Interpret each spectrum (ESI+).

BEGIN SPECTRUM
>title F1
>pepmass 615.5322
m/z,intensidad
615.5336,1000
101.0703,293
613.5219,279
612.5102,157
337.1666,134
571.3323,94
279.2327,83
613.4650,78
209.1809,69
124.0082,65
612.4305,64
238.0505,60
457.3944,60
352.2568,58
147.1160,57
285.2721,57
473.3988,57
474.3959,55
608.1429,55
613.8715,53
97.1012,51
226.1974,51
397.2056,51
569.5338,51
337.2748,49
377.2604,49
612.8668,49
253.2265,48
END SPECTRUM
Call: Tentative composition C40H71O4+. This scan alone may not settle the call. Observed at 748 s.

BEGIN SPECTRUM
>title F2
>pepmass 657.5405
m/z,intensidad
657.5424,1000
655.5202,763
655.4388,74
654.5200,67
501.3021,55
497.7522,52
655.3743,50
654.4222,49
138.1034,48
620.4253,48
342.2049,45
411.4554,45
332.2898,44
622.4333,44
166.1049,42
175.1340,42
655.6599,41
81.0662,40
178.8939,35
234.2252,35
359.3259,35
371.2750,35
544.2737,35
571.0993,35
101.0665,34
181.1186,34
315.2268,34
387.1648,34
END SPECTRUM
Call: Tentative composition C40H74NaO5+. This scan alone may not settle the call. Observed at 748 s.

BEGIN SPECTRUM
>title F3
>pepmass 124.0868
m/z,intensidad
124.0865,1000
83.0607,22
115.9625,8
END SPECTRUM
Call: Ion formula C6H10N3+; adduct and structure open. This scan alone may not settle the call. Observed at 749 s.
Annotated peaks: m/z 124.0865 precursor; m/z 83.0607 C4H7N2+

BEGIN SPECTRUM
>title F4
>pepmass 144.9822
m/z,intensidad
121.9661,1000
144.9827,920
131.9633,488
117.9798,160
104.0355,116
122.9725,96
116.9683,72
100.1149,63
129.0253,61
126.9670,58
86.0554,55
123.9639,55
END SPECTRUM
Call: Likely inorganic or metal-containing ion. Observed at 749 s.

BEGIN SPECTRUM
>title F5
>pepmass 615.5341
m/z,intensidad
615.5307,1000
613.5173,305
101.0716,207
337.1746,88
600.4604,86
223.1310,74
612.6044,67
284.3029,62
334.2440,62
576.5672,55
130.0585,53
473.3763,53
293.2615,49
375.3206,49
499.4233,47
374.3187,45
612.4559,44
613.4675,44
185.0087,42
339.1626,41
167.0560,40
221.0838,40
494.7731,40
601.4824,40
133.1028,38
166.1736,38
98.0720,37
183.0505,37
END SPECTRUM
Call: Tentative composition C40H71O4+. This scan alone may not settle the call. Observed at 751 s.

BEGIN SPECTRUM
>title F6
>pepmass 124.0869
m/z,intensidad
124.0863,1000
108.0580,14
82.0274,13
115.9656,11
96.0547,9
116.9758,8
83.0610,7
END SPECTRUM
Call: Ion formula C6H10N3+; adduct and structure open. This scan alone may not settle the call. Observed at 751 s.

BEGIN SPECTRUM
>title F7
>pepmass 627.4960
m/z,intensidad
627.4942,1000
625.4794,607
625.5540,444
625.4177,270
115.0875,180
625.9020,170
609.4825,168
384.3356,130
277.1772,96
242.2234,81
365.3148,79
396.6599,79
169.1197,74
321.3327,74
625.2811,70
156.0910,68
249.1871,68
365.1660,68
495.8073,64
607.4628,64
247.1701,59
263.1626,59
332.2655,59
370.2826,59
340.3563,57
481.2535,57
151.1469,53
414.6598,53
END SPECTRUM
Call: Tentative composition C40H67O5+. This scan alone may not settle the call. Observed at 752 s.

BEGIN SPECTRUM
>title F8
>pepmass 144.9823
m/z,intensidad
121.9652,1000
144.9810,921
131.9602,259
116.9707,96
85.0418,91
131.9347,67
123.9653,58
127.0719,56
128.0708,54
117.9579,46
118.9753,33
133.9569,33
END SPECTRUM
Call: Likely inorganic or metal-containing ion. Observed at 753 s.

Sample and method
Organism or sample type: Mus musculus
Acquired on: maXis
Study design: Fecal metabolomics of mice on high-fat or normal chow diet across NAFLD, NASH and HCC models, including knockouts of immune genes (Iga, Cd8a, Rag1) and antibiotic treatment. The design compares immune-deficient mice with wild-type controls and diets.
Health: obese no IgA
Material: feces
Strain: C57Bl/6
Method: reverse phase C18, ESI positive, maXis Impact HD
Time: 11 months
Antibiotics: none
Treatment: high-fat diet
Extract: ethanol-water (9:1)
Genotype: Iga knockout
Title: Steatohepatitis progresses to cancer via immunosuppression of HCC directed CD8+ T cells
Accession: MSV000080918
